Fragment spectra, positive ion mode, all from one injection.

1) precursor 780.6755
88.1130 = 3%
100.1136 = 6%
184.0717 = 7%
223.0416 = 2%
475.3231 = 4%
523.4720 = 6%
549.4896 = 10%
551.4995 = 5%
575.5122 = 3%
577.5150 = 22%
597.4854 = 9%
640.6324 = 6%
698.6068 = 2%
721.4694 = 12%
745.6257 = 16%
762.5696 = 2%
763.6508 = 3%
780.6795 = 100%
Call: Losses from the precursor: NH3 to 763.6508. By mass alone: 88.1130 C5H14N+. tR 9.2 min.

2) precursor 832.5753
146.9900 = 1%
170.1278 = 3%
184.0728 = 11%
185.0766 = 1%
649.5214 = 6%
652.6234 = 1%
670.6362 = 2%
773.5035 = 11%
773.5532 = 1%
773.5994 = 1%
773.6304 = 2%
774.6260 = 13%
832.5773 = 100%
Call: Tentative composition C46H84NNaO8P+. This scan alone may not settle the call. tR 7.5 min.

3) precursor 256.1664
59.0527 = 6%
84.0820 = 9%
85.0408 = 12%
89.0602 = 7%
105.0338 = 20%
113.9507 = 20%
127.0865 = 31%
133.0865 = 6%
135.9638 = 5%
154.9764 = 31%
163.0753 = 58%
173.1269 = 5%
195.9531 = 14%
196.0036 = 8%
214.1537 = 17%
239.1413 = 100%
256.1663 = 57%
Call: Tentative composition C12H22N3O3+. This scan alone may not settle the call. tR 12.6 min.

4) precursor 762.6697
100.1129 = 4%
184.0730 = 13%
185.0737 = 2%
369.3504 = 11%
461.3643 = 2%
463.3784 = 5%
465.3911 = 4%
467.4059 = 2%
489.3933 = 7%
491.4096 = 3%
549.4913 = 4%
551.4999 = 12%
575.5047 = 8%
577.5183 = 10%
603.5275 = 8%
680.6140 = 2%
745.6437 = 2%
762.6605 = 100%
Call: Losses from the precursor: NH3 to 745.6437. By mass alone: 100.1129 C6H14N+. tR 9.4 min.

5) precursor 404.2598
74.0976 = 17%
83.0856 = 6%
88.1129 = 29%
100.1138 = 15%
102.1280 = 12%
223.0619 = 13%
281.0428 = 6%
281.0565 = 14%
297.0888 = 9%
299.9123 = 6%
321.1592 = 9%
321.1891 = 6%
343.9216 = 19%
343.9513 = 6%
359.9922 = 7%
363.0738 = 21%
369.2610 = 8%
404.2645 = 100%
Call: By mass alone: 102.1280 C6H16N+, 88.1129 C5H14N+, 83.0856 C6H11+. tR 13.1 min.

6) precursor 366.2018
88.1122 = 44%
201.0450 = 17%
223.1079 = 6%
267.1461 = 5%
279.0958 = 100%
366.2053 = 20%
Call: By mass alone: 88.1122 C5H14N+. Candidate ion formulas, none certain: C18H28N3O5+ 0.40. tR 11.1 min.

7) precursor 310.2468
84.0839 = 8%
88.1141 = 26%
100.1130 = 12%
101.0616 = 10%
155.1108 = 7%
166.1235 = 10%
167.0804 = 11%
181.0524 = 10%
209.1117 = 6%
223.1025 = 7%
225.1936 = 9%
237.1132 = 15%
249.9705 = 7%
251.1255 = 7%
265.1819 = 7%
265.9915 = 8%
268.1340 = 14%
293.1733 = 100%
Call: By mass alone: 100.1130 C6H14N+. tR 16.7 min.

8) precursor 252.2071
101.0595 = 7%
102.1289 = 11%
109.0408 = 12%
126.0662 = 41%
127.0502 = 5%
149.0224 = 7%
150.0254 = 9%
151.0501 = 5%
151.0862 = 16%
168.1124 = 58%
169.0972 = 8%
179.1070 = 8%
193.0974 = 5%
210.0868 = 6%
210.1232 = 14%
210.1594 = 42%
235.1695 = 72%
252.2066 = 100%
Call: Candidate ion formulas, none certain: C14H26N3O+ 0.18. tR 14.6 min.

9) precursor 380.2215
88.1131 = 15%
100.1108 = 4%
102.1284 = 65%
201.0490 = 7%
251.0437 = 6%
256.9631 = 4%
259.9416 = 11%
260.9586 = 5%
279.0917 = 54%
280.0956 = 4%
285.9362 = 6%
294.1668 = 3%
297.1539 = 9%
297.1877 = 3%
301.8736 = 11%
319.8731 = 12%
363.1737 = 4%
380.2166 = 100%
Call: By mass alone: 102.1284 C6H16N+, 88.1131 C5H14N+. tR 14.9 min.

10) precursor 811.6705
59.0626 = 2%
184.0732 = 41% (C5H15NO4P+)
185.0768 = 2%
308.2960 = 4% (C20H38NO+)
389.3089 = 4%
399.3348 = 2%
628.5406 = 3% (C37H75NO4P+)
671.6097 = 3%
752.5313 = 2%
794.5570 = 5%
811.6663 = 100% (C47H92N2O6P+ (precursor))
Call: Probably SM 42:3;O2, C47H91N2O6P, as [M+H]+. Confidence 0.80. tR 8.5 min.

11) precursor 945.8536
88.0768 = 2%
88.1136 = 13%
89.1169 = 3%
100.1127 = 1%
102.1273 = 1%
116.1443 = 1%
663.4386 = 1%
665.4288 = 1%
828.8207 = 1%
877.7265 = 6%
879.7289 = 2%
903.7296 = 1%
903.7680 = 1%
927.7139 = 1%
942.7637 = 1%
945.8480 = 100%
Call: By mass alone: 116.1443 C7H18N+, 102.1273 C6H16N+. tR 10.2 min.

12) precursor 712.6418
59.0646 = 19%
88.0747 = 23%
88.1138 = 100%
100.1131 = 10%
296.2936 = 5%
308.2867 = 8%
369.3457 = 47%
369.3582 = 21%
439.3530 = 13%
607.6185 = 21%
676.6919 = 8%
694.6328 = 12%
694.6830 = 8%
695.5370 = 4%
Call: Tentative composition C43H86NO6+. tR 8.5 min.

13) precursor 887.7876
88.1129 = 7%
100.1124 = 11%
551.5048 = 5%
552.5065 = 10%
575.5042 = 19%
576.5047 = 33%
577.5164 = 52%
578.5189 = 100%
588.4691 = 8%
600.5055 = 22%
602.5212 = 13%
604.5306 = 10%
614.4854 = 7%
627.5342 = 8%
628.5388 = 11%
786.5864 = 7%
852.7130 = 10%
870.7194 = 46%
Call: Composition C56H104NO6+; not identified further. The selected precursor is its M+1 isotope peak. tR 9.8 min.

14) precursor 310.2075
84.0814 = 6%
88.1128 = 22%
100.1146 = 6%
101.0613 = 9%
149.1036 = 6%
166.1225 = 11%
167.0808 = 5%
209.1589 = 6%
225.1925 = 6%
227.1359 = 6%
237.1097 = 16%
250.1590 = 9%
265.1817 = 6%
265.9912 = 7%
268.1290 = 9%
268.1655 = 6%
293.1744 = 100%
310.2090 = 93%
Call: By mass alone: 88.1128 C5H14N+, 84.0814 C5H10N+. tR 14.5 min.

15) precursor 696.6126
100.1139 = 15%
579.5366 = 13% (C37H71O4+)
579.5970 = 7%
580.5322 = 4% (C36H70NO4+)
581.5390 = 100%
597.5966 = 9%
678.6247 = 5%
696.6093 = 90% (C42H82NO6+ (precursor))
Call: C42H82NO6+; most likely C42H81NO6 as [M+H]+. No structure assigned. Likely class: Glycerolipids. Confidence 0.83. tR 8.0 min.

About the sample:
Species: Homo sapiens
Treatment: rest
Clinical group: healthy control
Method: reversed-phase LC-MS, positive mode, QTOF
Material: plasma
Project: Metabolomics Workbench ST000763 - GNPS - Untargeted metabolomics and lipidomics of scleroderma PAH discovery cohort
